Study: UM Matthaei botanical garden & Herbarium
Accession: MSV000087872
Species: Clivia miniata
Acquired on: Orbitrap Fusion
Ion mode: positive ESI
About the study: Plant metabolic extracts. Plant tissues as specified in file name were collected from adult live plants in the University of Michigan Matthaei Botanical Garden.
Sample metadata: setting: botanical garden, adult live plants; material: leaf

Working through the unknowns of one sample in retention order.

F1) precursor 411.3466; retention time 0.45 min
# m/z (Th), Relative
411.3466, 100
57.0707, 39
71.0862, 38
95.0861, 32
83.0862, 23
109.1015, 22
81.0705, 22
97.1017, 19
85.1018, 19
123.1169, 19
Peaks explained: 71.0862 C5H11+, 57.0707 C4H9+. Tentative composition C25H47O4+.

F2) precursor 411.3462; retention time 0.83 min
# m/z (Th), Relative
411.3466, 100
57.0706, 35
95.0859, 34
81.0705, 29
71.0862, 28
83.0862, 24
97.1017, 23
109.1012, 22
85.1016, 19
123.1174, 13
Main product ions: 95.0859 C7H11+, 57.0706 C4H9+. Tentative composition C25H47O4+.

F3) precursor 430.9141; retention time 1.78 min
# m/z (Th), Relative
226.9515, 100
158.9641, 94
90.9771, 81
Likely inorganic or metal-containing ion.

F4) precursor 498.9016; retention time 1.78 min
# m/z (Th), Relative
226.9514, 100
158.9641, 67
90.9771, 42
Reads as salt cluster ion (C7H3O10F6Na6+).

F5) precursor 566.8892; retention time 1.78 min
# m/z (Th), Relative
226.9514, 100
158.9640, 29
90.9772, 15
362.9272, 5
Likely inorganic or metal-containing ion.

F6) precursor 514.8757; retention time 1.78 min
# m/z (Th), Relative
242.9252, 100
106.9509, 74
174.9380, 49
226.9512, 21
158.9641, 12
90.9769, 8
Likely inorganic or metal-containing ion.

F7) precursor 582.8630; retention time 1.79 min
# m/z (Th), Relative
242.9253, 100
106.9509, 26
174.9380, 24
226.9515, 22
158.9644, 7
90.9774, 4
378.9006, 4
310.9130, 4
Likely inorganic or metal-containing ion.

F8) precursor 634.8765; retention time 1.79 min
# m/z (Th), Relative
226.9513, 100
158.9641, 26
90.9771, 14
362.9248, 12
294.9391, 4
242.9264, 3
Likely inorganic or metal-containing ion.

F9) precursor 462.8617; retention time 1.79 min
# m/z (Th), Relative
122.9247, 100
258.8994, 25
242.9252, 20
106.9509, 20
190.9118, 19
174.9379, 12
Likely inorganic or metal-containing ion.

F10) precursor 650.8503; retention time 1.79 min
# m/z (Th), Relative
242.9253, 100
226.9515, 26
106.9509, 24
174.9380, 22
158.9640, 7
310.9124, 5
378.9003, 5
Likely inorganic or metal-containing ion.

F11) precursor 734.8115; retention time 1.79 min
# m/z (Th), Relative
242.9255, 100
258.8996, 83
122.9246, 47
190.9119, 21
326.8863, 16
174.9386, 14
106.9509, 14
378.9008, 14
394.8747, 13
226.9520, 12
Reads as salt cluster ion (C10O10F15Na4K2+).

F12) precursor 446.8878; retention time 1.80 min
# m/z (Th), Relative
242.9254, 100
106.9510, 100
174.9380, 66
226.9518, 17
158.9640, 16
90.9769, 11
Likely inorganic or metal-containing ion.

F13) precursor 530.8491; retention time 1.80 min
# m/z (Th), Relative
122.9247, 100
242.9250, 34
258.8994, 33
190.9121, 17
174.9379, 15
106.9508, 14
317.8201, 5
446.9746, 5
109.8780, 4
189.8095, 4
Likely inorganic or metal-containing ion.

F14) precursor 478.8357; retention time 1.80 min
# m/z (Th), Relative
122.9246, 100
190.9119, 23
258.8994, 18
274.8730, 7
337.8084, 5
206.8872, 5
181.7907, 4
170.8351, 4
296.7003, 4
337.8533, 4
Likely inorganic or metal-containing ion.

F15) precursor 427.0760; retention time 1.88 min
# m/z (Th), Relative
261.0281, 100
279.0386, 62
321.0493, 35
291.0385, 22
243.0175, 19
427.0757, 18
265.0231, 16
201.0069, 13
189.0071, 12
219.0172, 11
Mass differences fit C6H10O5 to 265.0231. Candidate ion formulas, none certain: C16H21NaO10P+ (97% of fragment height). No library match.

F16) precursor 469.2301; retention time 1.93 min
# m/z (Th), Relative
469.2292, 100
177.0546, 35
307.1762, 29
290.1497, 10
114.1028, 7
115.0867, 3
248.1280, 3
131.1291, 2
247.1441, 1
Mass differences fit C6H10O5 to 307.1762. Fragment formulas: 290.1497 C15H20N3O3+, 177.0546 C10H9O3+, 115.0867 C5H11N2O+, 114.1028 C5H12N3+. Likely formula C21H32N4O8 ([M+H]+, ion C21H33N4O8+).

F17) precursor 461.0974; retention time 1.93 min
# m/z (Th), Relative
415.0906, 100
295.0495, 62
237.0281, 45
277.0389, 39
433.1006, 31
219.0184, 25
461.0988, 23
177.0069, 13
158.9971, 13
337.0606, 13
Likely metal adduct ion. This scan alone may not settle the call.

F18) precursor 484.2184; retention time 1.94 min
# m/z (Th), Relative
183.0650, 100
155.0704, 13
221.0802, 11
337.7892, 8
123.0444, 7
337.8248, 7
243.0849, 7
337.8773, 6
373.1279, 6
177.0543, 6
Peaks explained: 373.1279 C20H21O7+, 221.0802 C12H13O4+, 183.0650 C9H11O4+, 177.0543 C10H9O3+, 155.0704 C8H11O3+, 123.0444 C7H7O2+. Likely formula C23H30O10 ([M+NH4]+, ion C23H34NO10+).

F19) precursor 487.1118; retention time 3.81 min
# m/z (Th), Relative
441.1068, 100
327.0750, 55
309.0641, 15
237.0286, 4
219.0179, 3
Likely metal adduct ion.

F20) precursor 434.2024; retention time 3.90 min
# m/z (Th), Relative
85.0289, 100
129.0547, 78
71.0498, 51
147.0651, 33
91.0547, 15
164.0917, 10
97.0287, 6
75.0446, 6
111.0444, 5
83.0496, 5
Peaks explained: 129.0547 C6H9O3+, 85.0289 C4H5O2+, 71.0498 C4H7O+. [M+NH4]+ of C19H28O10; a weak lead is CC1OC(OC2C(OCc3ccccc3)OC(CO)C(O)C2O)C(O)C(O)C1O or something close to it. Likely class: Organooxygen compounds.
Structure candidates for C19H28O10 [M+NH4]+, most likely first: hydrangeifolin I, CC1OC(OCC2OC(OCc3ccccc3)C(O)C(O)C2O)C(O)C(O)C1O (15%); CC1OC(OC2C(OCc3ccccc3)OC(CO)C(O)C2O)C(O)C(O)C1O (12%); none of these (73%)

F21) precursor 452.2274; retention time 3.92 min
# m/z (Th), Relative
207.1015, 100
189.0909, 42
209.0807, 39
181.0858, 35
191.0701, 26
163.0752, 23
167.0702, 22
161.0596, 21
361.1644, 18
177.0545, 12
Mass differences fit C3H9NO2 to 361.1644. Main product ions: 209.0807 C11H13O4+, 207.1015 C12H15O3+, 189.0909 C12H13O2+, 181.0858 C10H13O3+. Likely formula C23H30O8 ([M+NH4]+, ion C23H34NO8+).

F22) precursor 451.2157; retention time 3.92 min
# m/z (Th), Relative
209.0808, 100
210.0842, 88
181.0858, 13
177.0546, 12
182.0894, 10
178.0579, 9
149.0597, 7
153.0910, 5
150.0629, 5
Likely formula C23H28O8 ([M+NH4]+, ion C23H32NO8+). The selected precursor is its M+1 isotope peak.

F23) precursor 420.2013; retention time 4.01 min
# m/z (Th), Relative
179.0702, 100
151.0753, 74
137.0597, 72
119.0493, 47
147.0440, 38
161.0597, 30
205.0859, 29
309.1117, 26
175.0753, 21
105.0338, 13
Main product ions: 179.0702 C10H11O3+, 151.0753 C9H11O2+. Tentative composition C22H30NO7+.

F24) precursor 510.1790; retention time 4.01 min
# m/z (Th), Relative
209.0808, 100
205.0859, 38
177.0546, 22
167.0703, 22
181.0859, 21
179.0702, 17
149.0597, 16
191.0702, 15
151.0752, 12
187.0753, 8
Peaks explained: 209.0808 C11H13O4+, 205.0859 C12H13O3+, 181.0859 C10H13O3+, 179.0702 C10H11O3+, 177.0546 C10H9O3+, 167.0703 C9H11O3+. Tentative composition C24H32NO9S+.

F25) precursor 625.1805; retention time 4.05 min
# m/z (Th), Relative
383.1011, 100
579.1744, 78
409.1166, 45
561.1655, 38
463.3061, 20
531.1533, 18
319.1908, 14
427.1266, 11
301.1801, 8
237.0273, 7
Likely siloxane background ion. This scan alone may not settle the call.

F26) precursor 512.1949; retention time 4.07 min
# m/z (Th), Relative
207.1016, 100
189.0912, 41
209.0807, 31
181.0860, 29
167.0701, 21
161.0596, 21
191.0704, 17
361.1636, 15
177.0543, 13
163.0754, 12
Assigned ions: 207.1016 C12H15O3+, 189.0912 C12H13O2+. Tentative composition C24H34NO9S+.

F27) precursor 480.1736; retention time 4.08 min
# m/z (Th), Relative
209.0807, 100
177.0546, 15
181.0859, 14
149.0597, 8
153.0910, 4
Likely formula C19H26O13 ([M+NH4]+, ion C19H30NO13+). This scan alone may not settle the call.

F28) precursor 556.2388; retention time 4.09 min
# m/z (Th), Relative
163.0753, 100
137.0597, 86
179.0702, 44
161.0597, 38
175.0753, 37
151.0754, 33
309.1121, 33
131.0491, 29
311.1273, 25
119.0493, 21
[M+NH4]+ of C26H34O12; a weak lead is COc1cc(C(OC2OC(CO)C(O)C(O)C2O)C(CO)Oc2ccc(C=CCO)cc2OC)ccc1O or something close to it.
Structure candidates for C26H34O12 [M+NH4]+, most likely first: Citrusin A, COc1cc(C=CCO)ccc1OC(CO)C(O)c1ccc(OC2OC(CO)C(O)C(O)C2O)c(OC)c1 (30%); COc1ccc(C(OC2OC(CO)C(O)C(O)C2O)C(CO)Oc2ccc(C=CCO)cc2OC)cc1O (13%); COc1cc(C(OC2OC(CO)C(O)C(O)C2O)C(CO)Oc2ccc(C=CCO)cc2OC)ccc1O (11%); COc1cc(C(O)C(CO)Oc2ccc(C=CCOC3OC(CO)C(O)C(O)C3O)cc2OC)ccc1O (7%); COc1cc(C(O)C(COC2OC(CO)C(O)C(O)C2O)Oc2ccc(C=CCO)cc2OC)ccc1O (7%); none of these (32%)

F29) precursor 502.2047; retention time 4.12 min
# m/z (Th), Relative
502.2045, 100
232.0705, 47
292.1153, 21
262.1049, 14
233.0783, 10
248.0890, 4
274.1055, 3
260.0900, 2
Peaks explained: 292.1153 C13H19NNaO5+, 274.1055 C13H17NNaO4+, 262.1049 C12H17NNaO4+, 260.0900 C12H15NNaO4+, 248.0890 C11H15NNaO4+, 233.0783 C11H14NaO4+. Likely formula C24H33NO9 ([M+Na]+, ion C24H33NNaO9+).
Structure candidates for C24H33NO9 [M+Na]+, most likely first: COc1cc(C(NCCO)C(CO)Oc2c(OC)cc(C=CCO)cc2OC)cc(OC)c1O (in silico) (20%); none of these (80%)

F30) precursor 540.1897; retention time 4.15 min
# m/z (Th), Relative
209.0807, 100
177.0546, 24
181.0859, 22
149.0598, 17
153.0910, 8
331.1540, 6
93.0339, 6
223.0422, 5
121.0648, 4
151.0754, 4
By mass alone: 93.0339 C6H5O+. Candidate ion formulas, none certain: C21H34NO15+ (100% of fragment height). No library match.

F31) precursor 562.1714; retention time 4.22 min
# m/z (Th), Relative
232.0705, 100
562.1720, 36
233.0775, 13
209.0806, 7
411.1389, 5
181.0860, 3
Likely formula C25H33NO10S ([M+Na]+, ion C25H33NNaO10S+).
Structure candidates for C25H33NO10S [M+Na]+, most likely first: COc1cc(C(SCC(N)C(=O)O)C(CO)Oc2c(OC)cc(C=CCO)cc2OC)cc(OC)c1O (in silico) (15%); none of these (85%)

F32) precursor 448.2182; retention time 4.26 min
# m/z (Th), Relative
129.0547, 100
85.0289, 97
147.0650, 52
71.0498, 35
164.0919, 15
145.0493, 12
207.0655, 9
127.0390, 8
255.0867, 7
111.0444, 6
Peaks explained: 129.0547 C6H9O3+, 85.0289 C4H5O2+. [M+NH4]+ of C20H30O10; a weak lead is CC1OC(OC2C(O)C(CO)OC(OCCc3ccccc3)C2O)C(O)C(O)C1O or something close to it. Likely class: Organooxygen compounds.
Structure candidates for C20H30O10 [M+NH4]+, most likely first: 2-Phenylethyl D-rutinoside, CC1OC(OCC2OC(OCCc3ccccc3)C(O)C(O)C2O)C(O)C(O)C1O (30%); CC1OC(OC2C(O)C(CO)OC(OCCc3ccccc3)C2O)C(O)C(O)C1O (5%); CC1OC(OC2C(OCCc3ccccc3)OC(CO)C(O)C2O)C(O)C(O)C1O (4%); none of these (61%)

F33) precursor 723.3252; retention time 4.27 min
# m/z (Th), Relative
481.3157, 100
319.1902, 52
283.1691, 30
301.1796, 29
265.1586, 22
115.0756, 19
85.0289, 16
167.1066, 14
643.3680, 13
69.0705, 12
Mass differences fit SO3 to 643.3680. Assigned ions: 319.1902 C19H27O4+, 283.1691 C19H23O2+. Likely formula C33H54O15S ([M+H]+, ion C33H55O15S+). Likely class: Steroids and steroid derivatives.

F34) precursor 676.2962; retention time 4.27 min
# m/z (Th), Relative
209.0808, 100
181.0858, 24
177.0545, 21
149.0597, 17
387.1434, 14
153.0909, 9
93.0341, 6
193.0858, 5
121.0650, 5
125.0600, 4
Peaks explained: 209.0808 C11H13O4+, 181.0858 C10H13O3+. Likely formula C34H42O13 ([M+NH4]+, ion C34H46NO13+).
